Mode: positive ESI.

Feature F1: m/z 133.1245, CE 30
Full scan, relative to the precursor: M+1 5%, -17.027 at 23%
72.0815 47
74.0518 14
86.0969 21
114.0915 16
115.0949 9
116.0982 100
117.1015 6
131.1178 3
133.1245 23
The ion is C6H15N2O+. What was isolated is the M+2 isotope of that ion. Retention time: 828 s.

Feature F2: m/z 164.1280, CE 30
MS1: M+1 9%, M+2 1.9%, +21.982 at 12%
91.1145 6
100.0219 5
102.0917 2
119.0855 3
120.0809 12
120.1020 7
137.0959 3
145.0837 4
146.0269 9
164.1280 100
Ion formula probably C7H18NO3+. Retention time: 829 s.

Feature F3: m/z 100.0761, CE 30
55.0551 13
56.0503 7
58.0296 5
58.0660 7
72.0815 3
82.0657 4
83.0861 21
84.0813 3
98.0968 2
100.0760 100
The ion is C5H10NO+. (p = 1.00) The spectrum may be mixed. Retention time: 829 s.
Peak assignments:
55.0551: C4H7+ loss of CH3NO
56.0503: C3H6N+ loss of C2H4O
58.0296: C2H4NO+ loss of C3H6
58.0660: C3H8N+ loss of C2H2O
72.0815: C4H10N+ loss of CO
82.0657: C5H8N+ loss of H2O
100.0760: precursor

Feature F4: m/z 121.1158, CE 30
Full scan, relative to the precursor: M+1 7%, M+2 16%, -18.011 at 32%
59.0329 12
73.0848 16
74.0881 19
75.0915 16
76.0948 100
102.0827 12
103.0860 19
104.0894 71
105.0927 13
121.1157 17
Neutral losses: NH3 to 104.0894, CH3NO to 76.0948. No confident formula. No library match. Retention time: 831 s.

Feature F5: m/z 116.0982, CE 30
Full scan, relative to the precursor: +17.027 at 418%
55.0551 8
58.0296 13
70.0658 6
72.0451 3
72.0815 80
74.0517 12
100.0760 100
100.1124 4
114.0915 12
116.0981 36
Neutral losses: C3H6 to 74.0517. No confident formula. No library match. Retention time: 832 s.

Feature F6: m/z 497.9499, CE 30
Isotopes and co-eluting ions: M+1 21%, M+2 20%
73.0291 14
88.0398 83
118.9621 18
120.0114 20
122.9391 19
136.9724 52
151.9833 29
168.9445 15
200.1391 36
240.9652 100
Fragments with one fitting formula: 88.0398 C3H6NO2+, 73.0291 C3H5O2+. No confident formula. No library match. Retention time: 833 s.

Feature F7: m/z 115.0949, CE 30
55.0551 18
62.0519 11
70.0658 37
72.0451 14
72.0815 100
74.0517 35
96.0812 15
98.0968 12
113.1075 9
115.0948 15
Ion formula probably C6H12NO+. What was isolated is the M+1 isotope of that ion. (p = 0.79) The spectrum may be mixed. Retention time: 833 s.

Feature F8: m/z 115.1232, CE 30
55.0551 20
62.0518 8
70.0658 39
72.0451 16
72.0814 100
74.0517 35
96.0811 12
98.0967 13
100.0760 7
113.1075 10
C6H15N2+; most likely C6H14N2 as [M+H]+. No structure assigned. (p = 0.79) The spectrum may be mixed. Retention time: 838 s.
Peak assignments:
55.0551: C4H7+ loss of C2H8N2
70.0658: C4H8N+ loss of C2H7N
72.0814: C4H10N+ loss of C2H5N
98.0967: C6H12N+ loss of NH3

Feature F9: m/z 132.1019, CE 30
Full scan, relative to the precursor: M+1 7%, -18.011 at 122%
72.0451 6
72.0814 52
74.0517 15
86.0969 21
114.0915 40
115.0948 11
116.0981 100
C6H14NO2+; most likely C6H13NO2 as [M+H]+. No structure assigned. Much of the strong signal is not assigned to this ion. Retention time: 839 s.

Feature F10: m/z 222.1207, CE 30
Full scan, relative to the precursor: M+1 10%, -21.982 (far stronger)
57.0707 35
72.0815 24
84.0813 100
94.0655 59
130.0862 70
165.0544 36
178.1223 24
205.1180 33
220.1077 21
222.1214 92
Fragments with one fitting formula: 130.0862 C6H12NO2+, 94.0655 C6H8N+, 84.0813 C5H10N+, 72.0815 C4H10N+. Often a marker: 84.0813 (lysine or pipecolate immonium); isomers are possible. No confident formula. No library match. Retention time: 839 s.

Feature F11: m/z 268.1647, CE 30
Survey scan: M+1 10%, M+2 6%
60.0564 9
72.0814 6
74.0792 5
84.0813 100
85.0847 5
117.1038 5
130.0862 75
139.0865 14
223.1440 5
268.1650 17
Ion formula probably C13H22N3O3+. Class: Carboxylic acids and derivatives. (p = 0.51). Retention time: 842 s.
Peak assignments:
72.0814: C4H10N+ loss of C9H12N2O3
84.0813: C5H10N+ loss of C8H12N2O3
130.0862: C6H12NO2+ loss of C7H10N2O
139.0865: C7H11N2O+ loss of C6H11NO2
223.1440: C12H19N2O2+ loss of CH3NO

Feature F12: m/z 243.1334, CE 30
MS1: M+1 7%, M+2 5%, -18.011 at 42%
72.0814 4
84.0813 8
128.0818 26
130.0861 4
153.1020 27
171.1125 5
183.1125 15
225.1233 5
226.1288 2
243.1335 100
Ion formula probably C11H19N2O4+. (p = 0.80). Retention time: 847 s.
Peak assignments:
72.0814: C4H10N+ loss of C7H9NO4
84.0813: C5H10N+ loss of C6H9NO4
153.1020: C8H13N2O+ loss of C3H6O3
171.1125: C8H15N2O2+ loss of C3H4O2
183.1125: C9H15N2O2+ loss of C2H4O2
225.1233: C11H17N2O3+ loss of H2O
243.1335: precursor

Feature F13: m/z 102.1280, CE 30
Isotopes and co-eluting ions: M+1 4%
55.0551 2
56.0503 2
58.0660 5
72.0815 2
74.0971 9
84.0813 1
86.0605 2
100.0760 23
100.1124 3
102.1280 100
Ion formula probably C6H16N+. Retention time: 848 s.

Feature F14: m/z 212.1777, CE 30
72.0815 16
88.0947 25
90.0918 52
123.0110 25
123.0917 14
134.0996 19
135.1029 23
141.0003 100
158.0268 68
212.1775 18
Fragments with one fitting formula: 123.0917 C7H11N2+, 90.0918 C4H12NO+, 72.0815 C4H10N+. No confident formula. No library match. The spectrum may be mixed. Retention time: 848 s.

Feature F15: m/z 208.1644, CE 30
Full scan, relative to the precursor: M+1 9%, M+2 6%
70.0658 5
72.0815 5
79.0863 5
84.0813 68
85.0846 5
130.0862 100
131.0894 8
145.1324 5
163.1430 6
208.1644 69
No confident formula. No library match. Retention time: 848 s.

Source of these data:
Source: Mus musculus gut microbiota
Mass spectrometer: Thermo Q Exactive Orbitrap
Dose: 4 g/L
Method: HILIC positive mode
Time: 24 h
Treatment: 13C-inulin
Material: culture medium of fecal microbiota
Sample: matrix: Media
Title: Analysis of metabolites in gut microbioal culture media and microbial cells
